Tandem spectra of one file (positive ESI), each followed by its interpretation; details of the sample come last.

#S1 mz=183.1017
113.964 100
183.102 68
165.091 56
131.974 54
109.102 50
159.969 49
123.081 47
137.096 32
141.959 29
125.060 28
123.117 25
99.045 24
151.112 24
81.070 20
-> Ion C10H15O3+, likely [M+H]+ of C10H14O3; structure open. Estimated probability 0.77. Retention 3.6 min.
Assigned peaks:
- 81.070 C6H9+ (C4H6O3 lost)
- 99.045 C5H7O2+ (C5H8O lost)
- 109.102 C8H13+ (C2H2O3 lost)
- 123.081 C8H11O+ (C2H4O2 lost)
- 125.060 C7H9O2+ (C3H6O lost)
- 137.096 C9H13O+ (CH2O2 lost)
- 165.091 C10H13O2+ (H2O lost)
- 183.102 C10H15O3+ precursor

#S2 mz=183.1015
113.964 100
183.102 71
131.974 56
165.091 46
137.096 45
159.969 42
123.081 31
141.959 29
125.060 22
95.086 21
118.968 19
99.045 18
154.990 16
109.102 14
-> Ion C10H15O3+, likely [M+H]+ of C10H14O3; structure open. Retention 3.7 min.

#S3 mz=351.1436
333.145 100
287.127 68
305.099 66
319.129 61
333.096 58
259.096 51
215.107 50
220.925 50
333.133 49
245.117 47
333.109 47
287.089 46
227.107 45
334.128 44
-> Ion C18H23O7+, likely [M+H]+ of C18H22O7; structure open. Estimated probability 0.87. Retention 3.7 min.
Assigned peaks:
- 215.107 C14H15O2+ (C4H8O5 lost)
- 227.107 C15H15O2+ (C3H8O5 lost)
- 245.117 C15H17O3+ (C3H6O4 lost)
- 259.096 C15H15O4+ (C3H8O3 lost)
- 333.133 C18H21O6+ (H2O lost)

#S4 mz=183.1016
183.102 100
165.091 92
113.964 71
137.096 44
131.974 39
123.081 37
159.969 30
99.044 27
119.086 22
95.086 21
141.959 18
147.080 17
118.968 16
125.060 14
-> Ion C10H15O3+, likely [M+H]+ of C10H14O3; structure open. Estimated probability 0.77. Retention 3.9 min.
Assigned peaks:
- 95.086 C7H11+ (C3H4O3 lost)
- 99.044 C5H7O2+ (C5H8O lost)
- 119.086 C9H11+ (CH2O2 + H2O lost)
- 123.081 C8H11O+ (C2H4O2 lost)
- 125.060 C7H9O2+ (C3H6O lost)
- 137.096 C9H13O+ (CH2O2 lost)
- 147.080 C10H11O+ (2 H2O lost)
- 165.091 C10H13O2+ (H2O lost)
- 183.102 C10H15O3+ precursor

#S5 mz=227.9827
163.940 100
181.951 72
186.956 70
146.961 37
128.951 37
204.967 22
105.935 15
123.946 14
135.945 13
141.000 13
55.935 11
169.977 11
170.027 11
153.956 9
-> Reads as inorganic or metal-containing ion. Estimated probability 0.80. Retention 3.9 min.

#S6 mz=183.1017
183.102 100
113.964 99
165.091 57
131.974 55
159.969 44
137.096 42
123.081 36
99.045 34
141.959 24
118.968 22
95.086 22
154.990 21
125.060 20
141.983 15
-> Ion C10H15O3+, likely [M+H]+ of C10H14O3; structure open. This scan alone may not settle the call. Estimated probability 0.76. Retention 4.0 min.
Assigned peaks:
- 95.086 C7H11+ (C3H4O3 lost)
- 99.045 C5H7O2+ (C5H8O lost)
- 123.081 C8H11O+ (C2H4O2 lost)
- 125.060 C7H9O2+ (C3H6O lost)
- 137.096 C9H13O+ (CH2O2 lost)
- 165.091 C10H13O2+ (H2O lost)
- 183.102 C10H15O3+ precursor

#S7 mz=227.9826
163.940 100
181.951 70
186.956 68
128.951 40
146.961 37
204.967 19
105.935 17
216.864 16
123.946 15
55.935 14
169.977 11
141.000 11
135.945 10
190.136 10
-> Reads as inorganic or metal-containing ion. Estimated probability 0.80. Retention 3.8 min.

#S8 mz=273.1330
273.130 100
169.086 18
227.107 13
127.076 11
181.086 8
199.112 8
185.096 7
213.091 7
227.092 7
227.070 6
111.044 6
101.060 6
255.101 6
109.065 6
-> Losses from the precursor: C2H6O to 227.092, C6H10O4 to 127.076. Low-mass fragments fit 127.076 C7H11O2+, 111.044 C6H7O2+, 109.065 C7H9O+, 101.060 C5H9O2+. Formula: undetermined. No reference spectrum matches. Retention 3.8 min.

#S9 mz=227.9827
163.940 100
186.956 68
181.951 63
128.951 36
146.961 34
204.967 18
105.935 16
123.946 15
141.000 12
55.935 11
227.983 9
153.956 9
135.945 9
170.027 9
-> Reads as inorganic or metal-containing ion. Estimated probability 0.80. Retention 3.6 min.

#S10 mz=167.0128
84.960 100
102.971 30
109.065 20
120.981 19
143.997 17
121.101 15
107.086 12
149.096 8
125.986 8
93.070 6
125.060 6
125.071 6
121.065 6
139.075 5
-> Reads as calcium adduct ion (CaC5H7N2O2+). Estimated probability 0.54. Retention 3.8 min.

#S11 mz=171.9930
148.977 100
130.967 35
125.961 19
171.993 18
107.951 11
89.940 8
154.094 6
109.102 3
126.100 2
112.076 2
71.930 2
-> Reads as inorganic or metal-containing ion. Estimated probability 0.80. Retention 3.6 min.

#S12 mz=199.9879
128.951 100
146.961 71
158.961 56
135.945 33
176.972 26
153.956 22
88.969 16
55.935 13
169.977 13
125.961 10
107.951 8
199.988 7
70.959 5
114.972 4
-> Reads as inorganic or metal-containing ion. Estimated probability 0.80. Retention 3.6 min.

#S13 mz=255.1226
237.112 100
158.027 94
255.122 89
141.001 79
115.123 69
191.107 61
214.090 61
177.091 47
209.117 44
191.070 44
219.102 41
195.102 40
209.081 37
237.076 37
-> Ion C13H19O5+, likely [M+H]+ of C13H18O5; structure open. Estimated probability 0.80. Retention 3.9 min.
Assigned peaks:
- 177.091 C11H13O2+ (C2H6O3 lost)
- 191.070 C11H11O3+ (C2H8O2 lost)
- 191.107 C12H15O2+ (CH2O2 + H2O lost)
- 195.102 C11H15O3+ (C2H4O2 lost)
- 209.081 C11H13O4+ (C2H6O lost)
- 209.117 C12H17O3+ (CH2O2 lost)
- 219.102 C13H15O3+ (2 H2O lost)
- 237.112 C13H17O4+ (H2O lost)
- 255.122 C13H19O5+ precursor

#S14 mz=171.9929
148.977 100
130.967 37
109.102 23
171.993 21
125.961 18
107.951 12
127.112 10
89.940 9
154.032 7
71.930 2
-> Reads as inorganic or metal-containing ion. Estimated probability 0.80. Retention 3.7 min.

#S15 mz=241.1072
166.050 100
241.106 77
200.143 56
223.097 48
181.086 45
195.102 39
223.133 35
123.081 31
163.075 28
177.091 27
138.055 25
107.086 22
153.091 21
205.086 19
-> Ion C12H17O5+, likely [M+H]+ of C12H16O5; structure open. Estimated probability 0.74. Retention 3.9 min.
Assigned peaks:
- 107.086 C8H11+ (C4H6O5 lost)
- 123.081 C8H11O+ (C4H6O4 lost)
- 153.091 C9H13O2+ (C3H4O3 lost)
- 163.075 C10H11O2+ (C2H6O3 lost)
- 177.091 C11H13O2+ (CH2O2 + H2O lost)
- 181.086 C10H13O3+ (C2H4O2 lost)
- 195.102 C11H15O3+ (CH2O2 lost)
- 205.086 C12H13O3+ (2 H2O lost)
- 223.097 C12H15O4+ (H2O lost)
- 241.106 C12H17O5+ precursor

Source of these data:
Source given for the study: environmental samples
Method: laboratory 8
Extract: PPL solid-phase extraction
Material: algae extract 45% in marine DOM
Title: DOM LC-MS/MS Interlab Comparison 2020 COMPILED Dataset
